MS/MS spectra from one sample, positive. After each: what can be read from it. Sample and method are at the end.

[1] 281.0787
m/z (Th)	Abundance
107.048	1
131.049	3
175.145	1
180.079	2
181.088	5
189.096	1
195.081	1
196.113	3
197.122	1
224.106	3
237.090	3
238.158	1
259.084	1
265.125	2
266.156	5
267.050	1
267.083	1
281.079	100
Best ion formula, uncertain: C15H14NaO4+. Retention 5.7 min.

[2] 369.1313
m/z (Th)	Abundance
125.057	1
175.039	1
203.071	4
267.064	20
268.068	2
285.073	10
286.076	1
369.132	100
Tentatively CC(C)CC(=O)OC1c2c(ccc3ccc(=O)oc23)OC(C)(C)C1O or a related isomer (C19H22O6, [M+Na]+). Likely class: Coumarins and derivatives. Retention 5.8 min.
Ranked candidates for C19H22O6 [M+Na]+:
CCC(C)C(=O)OC1c2c(ccc3ccc(=O)oc23)OC(C)(C)C1O, p=0.08
CC(C)CC(=O)OC1c2c(ccc3ccc(=O)oc23)OC(C)(C)C1O, p=0.04
CCC(C)C(=O)OC1C(O)c2c(ccc3ccc(=O)oc23)OC1(C)C, p=0.04
something else, p=0.84
Fragment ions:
369.132: C19H22NaO6+ (precursor)
285.073: C14H14NaO5+ (loss of C5H8O)
203.071: C12H11O3+
175.039: C10H7O3+

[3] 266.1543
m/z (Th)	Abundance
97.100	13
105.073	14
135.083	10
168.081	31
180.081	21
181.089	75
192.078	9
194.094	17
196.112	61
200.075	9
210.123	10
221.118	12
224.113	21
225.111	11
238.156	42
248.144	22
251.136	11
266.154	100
Likely formula C18H19NO ([M+H]+, ion C18H20NO+). Retention 5.8 min.

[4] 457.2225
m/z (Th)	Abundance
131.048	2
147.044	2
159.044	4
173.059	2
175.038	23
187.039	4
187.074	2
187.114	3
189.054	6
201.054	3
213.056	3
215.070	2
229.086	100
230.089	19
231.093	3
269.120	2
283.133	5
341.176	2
Likely formula C26H32O7 ([M+H]+, ion C26H33O7+). Retention 5.9 min.
Fragment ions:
283.133: C18H19O3+
229.086: C14H13O3+
189.054: C11H9O3+
187.039: C11H7O3+
175.038: C10H7O3+
159.044: C10H7O2+

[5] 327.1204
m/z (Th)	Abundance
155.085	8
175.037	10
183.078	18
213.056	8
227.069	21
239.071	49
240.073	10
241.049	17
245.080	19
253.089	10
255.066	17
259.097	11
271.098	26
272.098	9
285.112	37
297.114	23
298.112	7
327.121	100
Reads as metal adduct ion. Retention 5.9 min.

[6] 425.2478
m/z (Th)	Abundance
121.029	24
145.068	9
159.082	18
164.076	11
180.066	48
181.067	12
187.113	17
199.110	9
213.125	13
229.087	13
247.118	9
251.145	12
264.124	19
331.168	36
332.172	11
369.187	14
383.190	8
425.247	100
No formula scored well. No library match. Retention 6.0 min.

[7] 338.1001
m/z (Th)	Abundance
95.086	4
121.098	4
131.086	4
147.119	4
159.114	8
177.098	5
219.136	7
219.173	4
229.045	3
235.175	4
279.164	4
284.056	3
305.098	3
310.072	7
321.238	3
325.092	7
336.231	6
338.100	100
Composition C17H17NNaO5+; not identified further. Another ion of the same compound would help confirm this. Retention 6.0 min.

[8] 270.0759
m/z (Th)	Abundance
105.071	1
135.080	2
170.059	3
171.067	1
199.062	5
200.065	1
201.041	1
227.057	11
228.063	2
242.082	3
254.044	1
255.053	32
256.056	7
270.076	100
Likely formula C15H11NO4 ([M+H]+, ion C15H12NO4+). Retention 6.1 min.
Fragment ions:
270.076: C15H12NO4+ (precursor)
255.053: C14H9NO4+•
227.057: C13H9NO3+•
170.059: C11H8NO+

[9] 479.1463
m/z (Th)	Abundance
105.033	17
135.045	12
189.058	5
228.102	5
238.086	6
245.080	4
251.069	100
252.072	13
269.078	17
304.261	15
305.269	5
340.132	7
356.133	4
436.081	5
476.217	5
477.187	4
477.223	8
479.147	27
Composition C28H24NaO6+; not identified further. This scan alone may not settle the call. Retention 6.2 min.
Fragment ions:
479.147: C28H24NaO6+ (precursor)
269.078: C14H14NaO4+
251.069: C14H12NaO3+
245.080: C14H13O4+
135.045: C8H7O2+
105.033: C7H5O+

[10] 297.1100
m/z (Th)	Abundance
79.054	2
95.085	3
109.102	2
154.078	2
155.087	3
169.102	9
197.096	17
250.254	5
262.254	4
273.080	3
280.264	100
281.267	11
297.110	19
Composition C16H18NaO4+; not identified further. Another ion of the same compound would help confirm this. Much of the strong signal is not assigned to this ion. Retention 6.2 min.

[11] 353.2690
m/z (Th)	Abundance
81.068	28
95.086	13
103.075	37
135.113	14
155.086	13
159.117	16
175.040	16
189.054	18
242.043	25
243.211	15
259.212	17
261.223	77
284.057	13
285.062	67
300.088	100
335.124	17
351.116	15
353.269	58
Composition C21H37O4+; not identified further. This scan alone may not settle the call. Retention 6.2 min.

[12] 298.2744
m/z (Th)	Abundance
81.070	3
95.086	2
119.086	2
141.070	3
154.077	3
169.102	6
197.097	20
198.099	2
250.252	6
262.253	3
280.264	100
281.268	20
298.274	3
A weak lead: SPB 18:2;O2, C18H35NO2, [M+H]+. Retention 6.2 min.
Fragment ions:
298.274: C18H36NO2+ (precursor)
280.264: C18H34NO+ (loss of H2O)
250.252: C17H32N+ (loss of CH4O2)

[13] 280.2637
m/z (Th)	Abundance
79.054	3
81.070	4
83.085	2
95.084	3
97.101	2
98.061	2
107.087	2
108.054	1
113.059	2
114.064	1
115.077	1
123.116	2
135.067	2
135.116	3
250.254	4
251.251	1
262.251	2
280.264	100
Composition C18H34NO+; not identified further. Retention 6.2 min.

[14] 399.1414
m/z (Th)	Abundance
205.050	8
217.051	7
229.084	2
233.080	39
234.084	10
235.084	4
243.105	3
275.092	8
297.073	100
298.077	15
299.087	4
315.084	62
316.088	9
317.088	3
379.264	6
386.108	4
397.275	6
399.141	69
Composition C20H24NaO7+; not identified further. This scan alone may not settle the call. Retention 6.3 min.
Fragment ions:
399.141: C20H24NaO7+ (precursor)
315.084: C15H16NaO6+ (loss of C5H8O)
297.073: C15H14NaO5+
275.092: C15H15O5+
233.080: C13H13O4+

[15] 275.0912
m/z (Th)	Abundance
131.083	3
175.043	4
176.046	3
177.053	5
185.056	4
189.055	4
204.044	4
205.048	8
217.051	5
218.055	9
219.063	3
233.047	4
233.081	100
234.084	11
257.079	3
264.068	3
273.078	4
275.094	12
Best ion formula, uncertain: C15H15O5+. This spectrum alone may not be enough to confirm it. Retention 6.4 min.
Ranked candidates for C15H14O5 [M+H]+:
CC(=O)CC(=O)c1c(C)cc2cc(O)cc(O)c2c1O, p=0.09
3,6,9-trihydroxy-3,7-dimethyl-2H-benzo[f]chromen-1-one, Cc1cc(O)cc2c3c(cc(O)c12)OC(C)(O)CC3=O, p=0.03
something else, p=0.88
Fragment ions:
275.094: C15H15O5+ (precursor)
233.081: C13H13O4+ (loss of C2H2O)
205.048: C11H9O4+ (loss of C4H6O)

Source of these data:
Organism or sample type: Citrus sinensis
MS platform: maXis 4G
Preparation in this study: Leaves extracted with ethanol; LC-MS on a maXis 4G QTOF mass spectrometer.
Extract: ethanol
Material: leaf
Method: maXis 4G LC-MS
Project: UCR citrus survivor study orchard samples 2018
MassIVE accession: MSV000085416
